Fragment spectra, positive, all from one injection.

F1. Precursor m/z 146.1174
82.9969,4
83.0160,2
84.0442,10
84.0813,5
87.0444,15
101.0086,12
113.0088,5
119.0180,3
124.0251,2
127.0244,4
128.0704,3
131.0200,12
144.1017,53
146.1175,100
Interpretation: Tentative composition C7H16NO2+. The call may need more than this one scan. Eluted at 0.6 min.

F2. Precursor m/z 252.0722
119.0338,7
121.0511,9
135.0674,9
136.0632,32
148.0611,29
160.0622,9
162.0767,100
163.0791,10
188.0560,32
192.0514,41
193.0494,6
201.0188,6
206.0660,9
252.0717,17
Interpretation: [M+H]+ of C9H9N5O4; best candidate, uncertain: 2-(9H-purin-6-ylamino)butanedioic acid, O=C(O)CC(Nc1ncnc2[nH]cnc12)C(=O)O. Estimated probability 0.69. Eluted at 1.2 min.
Candidates for C9H9N5O4 [M+H]+, with the chance of each: 2-(9H-purin-6-ylamino)butanedioic acid, O=C(O)CC(Nc1ncnc2[nH]cnc12)C(=O)O, p=0.69; other, p=0.31
Peaks: 252.0717 precursor; 206.0660 C8H8N5O2+ (CH2O2 lost); 192.0514 C7H6N5O2+ (C2H4O2 lost); 188.0560 C8H6N5O+ (CH2O2 + H2O lost); 162.0767 C7H8N5+ (C2H2O4 lost); 160.0622 C7H6N5+ (C2H4O4 lost); 136.0632 C7H8N2O+•; 121.0511 C5H5N4+ (C4H5NO4 lost); 119.0338 C4H7O4+ (C5H3N5 lost)

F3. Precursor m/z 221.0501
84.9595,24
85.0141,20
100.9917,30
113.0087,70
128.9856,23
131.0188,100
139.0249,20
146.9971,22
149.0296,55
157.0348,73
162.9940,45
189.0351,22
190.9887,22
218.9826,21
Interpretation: Mass differences fit CH2O2 + H2O to 157.0348. No formula scored well. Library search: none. Eluted at 0.8 min.

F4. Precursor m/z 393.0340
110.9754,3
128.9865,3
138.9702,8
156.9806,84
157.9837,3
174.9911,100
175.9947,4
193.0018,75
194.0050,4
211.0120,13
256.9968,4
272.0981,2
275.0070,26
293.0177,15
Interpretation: Tentative formulas, best first: C10H19O12P2+ (score 0.67, explains 90%). The first would be C10H18O12P2 as [M+H]+. Under C10H19O12P2+: assigned ions: 293.0177 C6H15O9P2+, 275.0070 C6H13O8P2+, 211.0120 C2H13O7P2+, 193.0018 C2H11O6P2+, 174.9911 C2H9O5P2+, 156.9806 C2H7O4P2+, 138.9702 C2H5O3P2+. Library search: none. Eluted at 1.0 min.

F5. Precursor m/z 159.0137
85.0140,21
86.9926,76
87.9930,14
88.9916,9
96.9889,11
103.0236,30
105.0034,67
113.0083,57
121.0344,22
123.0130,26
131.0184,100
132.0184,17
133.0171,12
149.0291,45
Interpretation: Mass differences fit CO to 131.0184, CH2O2 to 113.0083, C2H2O3 to 85.0140. No formula scored well. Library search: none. Eluted at 0.9 min.

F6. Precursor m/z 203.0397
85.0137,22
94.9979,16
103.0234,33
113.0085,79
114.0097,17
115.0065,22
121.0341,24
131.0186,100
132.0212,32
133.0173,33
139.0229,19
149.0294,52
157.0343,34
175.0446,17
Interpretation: Mass differences fit CO to 175.0446, CH2O2 to 157.0343, CH2O2 + H2O to 139.0229. No formula scored well. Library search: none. Eluted at 0.8 min.

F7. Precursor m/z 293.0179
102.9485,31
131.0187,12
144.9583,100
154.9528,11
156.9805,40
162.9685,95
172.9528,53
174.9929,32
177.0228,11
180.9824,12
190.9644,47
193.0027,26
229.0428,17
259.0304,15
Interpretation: Reads as inorganic or metal-containing ion. Estimated probability 0.80. Eluted at 1.0 min.

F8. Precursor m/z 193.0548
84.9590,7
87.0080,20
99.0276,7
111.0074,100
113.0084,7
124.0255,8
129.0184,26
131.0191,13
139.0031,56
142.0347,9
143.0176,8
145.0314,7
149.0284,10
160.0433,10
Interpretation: Small ions: 87.0080 C3H3O3+. No formula scored well. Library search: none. Eluted at 0.9 min.

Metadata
Organisms in the study include: Ulva, Gracilaria, Asparagopsis, Halymenia
Acquired on: maXis
Preparation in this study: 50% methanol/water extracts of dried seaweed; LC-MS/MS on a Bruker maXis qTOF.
Extract: 50% methanol/water
Material: seaweed thallus
Project: Macroalgae samples from Kona, HI
Keywords: seaweed, macroalgae
